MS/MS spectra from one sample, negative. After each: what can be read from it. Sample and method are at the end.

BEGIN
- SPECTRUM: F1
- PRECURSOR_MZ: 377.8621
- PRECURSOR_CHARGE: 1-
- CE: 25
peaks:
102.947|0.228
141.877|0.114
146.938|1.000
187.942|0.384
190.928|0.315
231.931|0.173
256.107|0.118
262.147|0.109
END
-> Reads as inorganic or metal-containing ion. Estimated probability 0.65. Eluted at 22.8 min.

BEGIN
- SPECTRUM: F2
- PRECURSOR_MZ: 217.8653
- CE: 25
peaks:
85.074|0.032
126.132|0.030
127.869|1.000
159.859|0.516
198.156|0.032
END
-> Reads as inorganic or metal-containing ion. Estimated probability 0.65. Eluted at 22.8 min.

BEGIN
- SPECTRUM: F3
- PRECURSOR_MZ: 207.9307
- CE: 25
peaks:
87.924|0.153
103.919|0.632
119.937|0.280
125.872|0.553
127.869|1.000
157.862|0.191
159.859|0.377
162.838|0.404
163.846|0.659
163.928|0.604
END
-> Reads as inorganic or metal-containing ion. Estimated probability 0.80. The spectrum may be mixed. Eluted at 22.8 min.

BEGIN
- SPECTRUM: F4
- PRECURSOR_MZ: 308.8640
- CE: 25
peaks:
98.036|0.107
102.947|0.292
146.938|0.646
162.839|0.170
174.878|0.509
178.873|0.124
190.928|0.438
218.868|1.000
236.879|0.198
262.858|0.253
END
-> Reads as inorganic or metal-containing ion. Estimated probability 0.80. Eluted at 22.7 min.

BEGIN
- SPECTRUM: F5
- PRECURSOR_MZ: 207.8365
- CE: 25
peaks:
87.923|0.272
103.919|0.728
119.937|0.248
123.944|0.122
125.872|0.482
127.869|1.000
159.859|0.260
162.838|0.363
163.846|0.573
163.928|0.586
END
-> Reads as inorganic or metal-containing ion. Estimated probability 0.80. The spectrum may be mixed. Eluted at 22.8 min.

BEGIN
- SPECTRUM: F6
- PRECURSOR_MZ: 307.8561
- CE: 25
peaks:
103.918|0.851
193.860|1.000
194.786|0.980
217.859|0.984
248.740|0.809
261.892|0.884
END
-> Reads as inorganic or metal-containing ion. Estimated probability 0.65. Eluted at 22.7 min.

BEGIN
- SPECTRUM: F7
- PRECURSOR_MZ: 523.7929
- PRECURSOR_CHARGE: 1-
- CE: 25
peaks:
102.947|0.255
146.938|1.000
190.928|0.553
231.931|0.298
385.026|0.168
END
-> Reads as inorganic or metal-containing ion. Estimated probability 0.65. Eluted at 22.8 min.

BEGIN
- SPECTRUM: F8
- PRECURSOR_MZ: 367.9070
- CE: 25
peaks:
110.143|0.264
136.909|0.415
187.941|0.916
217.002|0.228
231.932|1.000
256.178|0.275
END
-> Reads as inorganic or metal-containing ion. Estimated probability 0.65. Eluted at 22.8 min.

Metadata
Organism: Homo sapiens
Acquired on: Thermo Q Exactive Orbitrap
Run details: extract: methanol-chloroform lipid extraction; method: negative ion mode; genotype: STBD1 knockdown (shSTBD1); material: renal cancer cells; medium: DMEM with 10% fetal bovine serum; strain: RCC4
Project: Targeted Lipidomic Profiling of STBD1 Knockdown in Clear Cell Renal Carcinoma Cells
